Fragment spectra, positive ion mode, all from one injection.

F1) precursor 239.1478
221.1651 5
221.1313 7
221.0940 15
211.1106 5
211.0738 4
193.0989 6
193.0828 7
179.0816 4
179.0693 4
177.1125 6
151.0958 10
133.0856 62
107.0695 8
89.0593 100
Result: Tentative formulas, best first: C10H23O6+ (score 0.65, explains 44%). Top candidate: [M+H]+ of C10H22O6. Assuming C10H23O6+: main product ions: 177.1125 C8H17O4+, 151.0958 C6H15O4+, 133.0856 C6H13O3+, 107.0695 C4H11O3+, 89.0593 C4H9O2+. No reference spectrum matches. RT 2.6 min.

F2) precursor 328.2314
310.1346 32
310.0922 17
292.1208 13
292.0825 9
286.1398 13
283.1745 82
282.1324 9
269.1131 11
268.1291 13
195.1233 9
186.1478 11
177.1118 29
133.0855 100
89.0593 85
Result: Tentative composition C14H34NO7+. Confidence 0.58. RT 2.6 min.
Candidates for C14H30O7 [M+NH4]+, with the chance of each: CCOCCOCCOCCOCCOCCOCCO: 0.15; CCC(O)COCCOCCOCCOCCOCCO: 0.04; not listed: 0.81
Peak assignments: 283.1745 C12H27O7+ (C2H7N lost); 177.1118 C8H17O4+; 133.0855 C6H13O3+; 89.0593 C4H9O2+

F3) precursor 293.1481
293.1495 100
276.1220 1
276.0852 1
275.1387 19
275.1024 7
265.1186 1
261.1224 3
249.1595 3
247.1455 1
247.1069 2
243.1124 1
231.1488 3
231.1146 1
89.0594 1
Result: Tentatively Epiderstatin, CC1CC(C)C(O)=NC1=CC(=O)CC1CC(=O)N=C(O)C1 (C15H20N2O4, [M+H]+). Confidence 0.55. RT 2.6 min.
Candidates for C15H20N2O4 [M+H]+, with the chance of each: Epiderstatin, CC1CC(C)C(O)=NC1=CC(=O)CC1CC(=O)N=C(O)C1: 0.55; CC1(C)CC(=N)C(=C(O)CC2CC(=O)NC(=O)C2)C(=O)C1: 0.03; not listed: 0.42
Peak assignments: 293.1495 precursor; 276.1220 C15H18NO4+ (NH3 lost); 275.1387 C15H19N2O3+ (H2O lost); 261.1224 C14H17N2O3+ (CH4O lost); 249.1595 C14H21N2O2+ (CO2 lost); 247.1069 C13H15N2O3+ (C2H6O lost); 243.1124 C14H15N2O2+ (CH6O2 lost); 231.1488 C14H19N2O+ (CH2O3 lost)

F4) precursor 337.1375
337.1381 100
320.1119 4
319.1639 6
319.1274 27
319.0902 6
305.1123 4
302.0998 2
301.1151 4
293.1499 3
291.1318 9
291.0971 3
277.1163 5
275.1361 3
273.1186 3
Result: Tentative composition C16H21N2O6+. Confidence 0.85. RT 2.7 min.
Peak assignments: 337.1381 precursor; 320.1119 C16H18NO6+ (NH3 lost); 319.1274 C16H19N2O5+ (H2O lost); 305.1123 C15H17N2O5+ (CH4O lost); 291.0971 C14H15N2O5+ (C2H6O lost); 277.1163 C14H17N2O4+ (C2H4O2 lost)

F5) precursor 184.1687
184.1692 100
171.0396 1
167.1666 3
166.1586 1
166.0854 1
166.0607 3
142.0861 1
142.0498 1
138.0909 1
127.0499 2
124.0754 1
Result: Likely formula C11H21NO ([M+H]+, ion C11H22NO+). RT 2.7 min.

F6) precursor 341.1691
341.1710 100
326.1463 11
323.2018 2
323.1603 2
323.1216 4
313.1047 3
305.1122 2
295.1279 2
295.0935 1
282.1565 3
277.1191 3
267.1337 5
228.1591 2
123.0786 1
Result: Neutral losses: H2O to 323.1603, C2H6O to 295.1279. No formula scored well. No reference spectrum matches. RT 2.8 min.

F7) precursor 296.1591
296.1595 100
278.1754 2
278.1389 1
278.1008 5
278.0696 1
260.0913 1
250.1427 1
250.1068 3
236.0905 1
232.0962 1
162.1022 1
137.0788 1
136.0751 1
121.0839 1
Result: Tentative composition C14H22N3O4+. Another ion of the same compound would help confirm this. RT 2.9 min.

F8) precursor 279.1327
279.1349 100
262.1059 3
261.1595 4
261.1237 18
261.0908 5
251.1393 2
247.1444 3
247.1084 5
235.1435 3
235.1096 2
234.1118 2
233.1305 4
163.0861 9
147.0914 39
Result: Neutral losses: H2O to 261.1237, C5H8O4 to 147.0914. By mass alone: 147.0914 C9H11N2+. No formula scored well. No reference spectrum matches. RT 2.9 min.

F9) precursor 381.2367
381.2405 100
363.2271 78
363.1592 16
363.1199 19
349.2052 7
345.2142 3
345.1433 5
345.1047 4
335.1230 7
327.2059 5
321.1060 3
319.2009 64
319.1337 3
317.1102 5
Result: Neutral losses: H2O to 363.2271. Tentative formulas, best first: C20H33N2O5+ (score 0.84, explains 35%). Top candidate: [M+H]+ of C20H32N2O5. Assuming C20H33N2O5+: main product ions: 363.2271 C20H31N2O4+, 327.2059 C20H27N2O2+, 319.2009 C18H27N2O3+. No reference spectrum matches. RT 3.0 min.

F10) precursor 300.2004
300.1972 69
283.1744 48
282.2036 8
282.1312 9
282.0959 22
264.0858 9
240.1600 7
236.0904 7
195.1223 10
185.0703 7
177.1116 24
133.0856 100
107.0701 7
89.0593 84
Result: Neutral losses: NH3 to 283.1744. By mass alone: 107.0701 C4H11O3+, 89.0593 C4H9O2+. Possible markers: 89.0593 (polyethylene glycol unit). No formula scored well. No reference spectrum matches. RT 3.0 min.

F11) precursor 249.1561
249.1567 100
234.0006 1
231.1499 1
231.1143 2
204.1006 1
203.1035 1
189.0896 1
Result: Composition C12H22N2NaO2+; not identified further. Another ion of the same compound would help confirm this. RT 3.0 min.

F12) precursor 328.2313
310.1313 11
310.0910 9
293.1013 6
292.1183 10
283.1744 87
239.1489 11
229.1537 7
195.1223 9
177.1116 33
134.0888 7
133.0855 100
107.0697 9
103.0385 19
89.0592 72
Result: Tentatively CCOCCOCCOCCOCCOCCOCCO (C14H30O7, [M+NH4]+). Likely class: Organooxygen compounds. Confidence 0.59. RT 3.1 min.
Candidates for C14H30O7 [M+NH4]+, with the chance of each: CCOCCOCCOCCOCCOCCOCCO: 0.59; not listed: 0.41
Peak assignments: 283.1744 C12H27O7+ (C2H7N lost); 239.1489 C10H23O6+ (C4H11NO lost); 195.1223 C8H19O5+; 177.1116 C8H17O4+; 133.0855 C6H13O3+; 107.0697 C4H11O3+; 103.0385 C4H7O3+; 89.0592 C4H9O2+

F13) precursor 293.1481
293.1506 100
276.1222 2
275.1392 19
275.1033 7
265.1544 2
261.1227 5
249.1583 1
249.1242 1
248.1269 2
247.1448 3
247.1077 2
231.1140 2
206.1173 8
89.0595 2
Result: Neutral losses: NH3 to 276.1222, H2O to 275.1392, CH4O to 261.1227, C2H6O to 247.1077. By mass alone: 89.0595 C4H9O2+. No formula scored well. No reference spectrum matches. RT 3.1 min.

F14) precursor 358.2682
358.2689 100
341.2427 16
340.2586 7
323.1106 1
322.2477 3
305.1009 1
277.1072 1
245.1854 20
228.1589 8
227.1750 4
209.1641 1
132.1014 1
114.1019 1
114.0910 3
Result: [M+H]+ of C18H35N3O4, probably 6-[6-(6-aminohexanoylamino)hexanoylamino]hexanoic acid, NCCCCCC(=O)NCCCCCC(=O)NCCCCCC(=O)O. Confidence 0.77. RT 3.1 min.
Candidates for C18H35N3O4 [M+H]+, with the chance of each: 6-[6-(6-aminohexanoylamino)hexanoylamino]hexanoic acid, NCCCCCC(=O)NCCCCCC(=O)NCCCCCC(=O)O: 0.77; not listed: 0.23
Peak assignments: 358.2689 precursor; 341.2427 C18H33N2O4+ (NH3 lost); 340.2586 C18H34N3O3+ (H2O lost); 322.2477 C18H32N3O2+ (2 H2O lost); 245.1854 C12H25N2O3+ (piece *NCCCCCC(=O)NCCCCCC(=O)O); 228.1589 C12H22NO3+ (piece *CCCCCC(=O)NCCCCCC(=O)O); 227.1750 C12H23N2O2+ (piece *C(=O)CCCCCNC(=O)CCCCCN); 209.1641 C12H21N2O+; 132.1014 C6H14NO2+ (piece *NCCCCCC(=O)O); 114.1019 C5H12N3+; 114.0910 C6H12NO+ (piece *C(=O)CCCCCN)

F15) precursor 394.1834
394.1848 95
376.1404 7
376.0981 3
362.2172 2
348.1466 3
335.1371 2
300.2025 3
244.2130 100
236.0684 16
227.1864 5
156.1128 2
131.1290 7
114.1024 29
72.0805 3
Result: By mass alone: 131.1290 C5H15N4+, 114.1024 C5H12N3+. No formula scored well. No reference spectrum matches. RT 3.2 min.

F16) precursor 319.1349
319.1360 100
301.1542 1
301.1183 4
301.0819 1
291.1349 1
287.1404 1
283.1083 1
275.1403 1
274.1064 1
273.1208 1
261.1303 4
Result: Probably not a sample metabolite as such: calcium adduct ion, CaC12H27N2O3S+. Confidence 0.67. RT 3.4 min.

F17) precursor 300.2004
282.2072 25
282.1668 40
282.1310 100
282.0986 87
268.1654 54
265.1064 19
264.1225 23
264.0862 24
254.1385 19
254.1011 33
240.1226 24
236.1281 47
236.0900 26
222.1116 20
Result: No formula scored well. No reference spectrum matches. RT 3.4 min.

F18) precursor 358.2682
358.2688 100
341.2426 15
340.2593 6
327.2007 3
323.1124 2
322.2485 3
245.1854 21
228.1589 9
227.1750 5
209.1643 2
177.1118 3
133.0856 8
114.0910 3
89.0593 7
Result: [M+H]+ of C18H35N3O4, probably 6-[6-(6-aminohexanoylamino)hexanoylamino]hexanoic acid, NCCCCCC(=O)NCCCCCC(=O)NCCCCCC(=O)O. Confidence 0.74. RT 3.5 min.
Candidates for C18H35N3O4 [M+H]+, with the chance of each: 6-[6-(6-aminohexanoylamino)hexanoylamino]hexanoic acid, NCCCCCC(=O)NCCCCCC(=O)NCCCCCC(=O)O: 0.74; not listed: 0.26
Peak assignments: 358.2688 precursor; 341.2426 C18H33N2O4+ (NH3 lost); 340.2593 C18H34N3O3+ (H2O lost); 322.2485 C18H32N3O2+ (2 H2O lost); 245.1854 C12H25N2O3+ (piece *NCCCCCC(=O)NCCCCCC(=O)O); 228.1589 C12H22NO3+ (piece *CCCCCC(=O)NCCCCCC(=O)O); 227.1750 C12H23N2O2+ (piece *C(=O)CCCCCNC(=O)CCCCCN); 209.1643 C12H21N2O+; 114.0910 C6H12NO+ (piece *C(=O)CCCCCN)

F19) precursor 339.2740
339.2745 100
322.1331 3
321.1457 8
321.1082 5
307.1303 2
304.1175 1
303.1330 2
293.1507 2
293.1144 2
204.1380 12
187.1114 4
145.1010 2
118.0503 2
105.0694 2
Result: By mass alone: 105.0694 C8H9+. No formula scored well. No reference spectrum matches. RT 3.6 min.

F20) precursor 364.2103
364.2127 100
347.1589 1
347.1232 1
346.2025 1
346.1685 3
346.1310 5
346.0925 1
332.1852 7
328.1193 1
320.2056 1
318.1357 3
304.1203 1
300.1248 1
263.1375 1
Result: Neutral losses: CH4O to 332.1852. No formula scored well. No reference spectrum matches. RT 3.6 min.

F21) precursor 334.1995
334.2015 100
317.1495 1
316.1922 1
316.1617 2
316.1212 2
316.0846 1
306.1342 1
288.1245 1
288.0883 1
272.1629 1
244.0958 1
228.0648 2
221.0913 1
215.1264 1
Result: Tentative composition C19H28NO4+. RT 3.7 min.

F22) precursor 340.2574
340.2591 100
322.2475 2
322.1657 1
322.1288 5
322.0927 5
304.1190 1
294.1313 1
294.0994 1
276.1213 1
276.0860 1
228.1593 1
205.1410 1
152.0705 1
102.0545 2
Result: Neutral losses: H2O to 322.2475. By mass alone: 152.0705 C8H10NO2+, 102.0545 C4H8NO2+. No formula scored well. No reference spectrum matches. RT 3.8 min.

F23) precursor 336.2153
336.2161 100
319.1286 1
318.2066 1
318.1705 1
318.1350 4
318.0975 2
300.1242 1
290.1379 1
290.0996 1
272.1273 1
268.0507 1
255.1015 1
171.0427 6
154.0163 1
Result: Tentative composition C19H30NO4+. RT 3.8 min.

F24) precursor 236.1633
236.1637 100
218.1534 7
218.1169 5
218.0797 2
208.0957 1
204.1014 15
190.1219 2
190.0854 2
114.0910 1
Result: Likely formula C14H21NO2 ([M+H]+, ion C14H22NO2+). RT 3.9 min.

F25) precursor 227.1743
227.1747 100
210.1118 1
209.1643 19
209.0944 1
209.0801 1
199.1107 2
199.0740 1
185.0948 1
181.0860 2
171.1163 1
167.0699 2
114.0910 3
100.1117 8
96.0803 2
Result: Likely formula C12H22N2O2 ([M+H]+, ion C12H23N2O2+). This scan alone may not settle the call. Confidence 0.87. RT 3.9 min.
Candidates for C12H22N2O2 [M+H]+, with the chance of each: 1,8-diazacyclotetradeca-7,14-diene-7,14-diol, OC1=NCCCCCC(O)=NCCCCC1: 0.38; 1,8-diazacyclotetradecane-2,7-dione, O=C1CCCCC(=O)NCCCCCCN1: 0.10; 6-(3,4,5,6-tetrahydro-2H-azepin-7-ylamino)hexanoic acid, O=C(O)CCCCCNC1=NCCCCC1: 0.05; not listed: 0.47
Peak assignments: 227.1747 precursor; 209.1643 C12H21N2O+ (H2O lost); 114.0910 C6H12NO+; 100.1117 C6H14N+; 96.0803 C6H10N+

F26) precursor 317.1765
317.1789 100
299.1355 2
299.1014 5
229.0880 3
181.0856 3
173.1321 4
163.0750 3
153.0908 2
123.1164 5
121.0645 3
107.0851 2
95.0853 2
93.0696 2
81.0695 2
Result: By mass alone: 173.1321 C13H17+, 153.0908 C9H13O2+, 123.1164 C9H15+, 107.0851 C8H11+, 95.0853 C7H11+, 93.0696 C7H9+, 81.0695 C6H9+. No formula scored well. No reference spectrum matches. RT 3.9 min.

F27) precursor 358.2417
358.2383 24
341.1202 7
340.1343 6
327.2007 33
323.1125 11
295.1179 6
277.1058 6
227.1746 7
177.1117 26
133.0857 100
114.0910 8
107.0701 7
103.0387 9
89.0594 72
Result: Likely formula C15H32O8 ([M+NH4]+, ion C15H36NO8+). Likely class: Organooxygen compounds. Confidence 0.82. RT 4.0 min.
Candidates for C15H32O8 [M+NH4]+, with the chance of each: COCCOCCOCCOCCOCCOCCOCCO: 0.30; OCCCOCCOCCOCCOCCOCCOCCO: 0.06; CC(O)COCCOCCOCCOCCOCCOCCO: 0.04; not listed: 0.60
Peak assignments: 358.2383 precursor; 327.2007 C14H31O8+ (CH5N lost); 177.1117 C8H17O4+; 133.0857 C6H13O3+; 107.0701 C4H11O3+; 103.0387 C4H7O3+; 89.0594 C4H9O2+

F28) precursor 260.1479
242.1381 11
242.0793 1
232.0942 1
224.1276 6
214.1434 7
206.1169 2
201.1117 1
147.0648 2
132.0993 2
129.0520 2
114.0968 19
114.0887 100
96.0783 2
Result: Tentative composition C12H22NO5+. The call may need more than this one scan. RT 4.0 min.

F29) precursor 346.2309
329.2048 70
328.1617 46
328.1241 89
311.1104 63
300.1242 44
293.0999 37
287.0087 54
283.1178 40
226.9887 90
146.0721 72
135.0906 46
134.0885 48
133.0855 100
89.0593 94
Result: Neutral losses: NH3 to 329.2048. By mass alone: 135.0906 C8H11N2+, 133.0855 C6H13O3+, 89.0593 C4H9O2+. Possible markers: 133.0855 (polyethylene glycol unit), 89.0593 (polyethylene glycol unit). No formula scored well. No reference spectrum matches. RT 4.0 min.

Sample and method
Source given for the study: environmental samples
Acquired on: LTQ Orbitrap Elite
Study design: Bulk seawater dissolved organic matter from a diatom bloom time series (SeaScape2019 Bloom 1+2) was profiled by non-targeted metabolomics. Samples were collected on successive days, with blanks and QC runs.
Material: bulk seawater dissolved organic matter
Extract: solid phase extraction, PPL 200 mg
Data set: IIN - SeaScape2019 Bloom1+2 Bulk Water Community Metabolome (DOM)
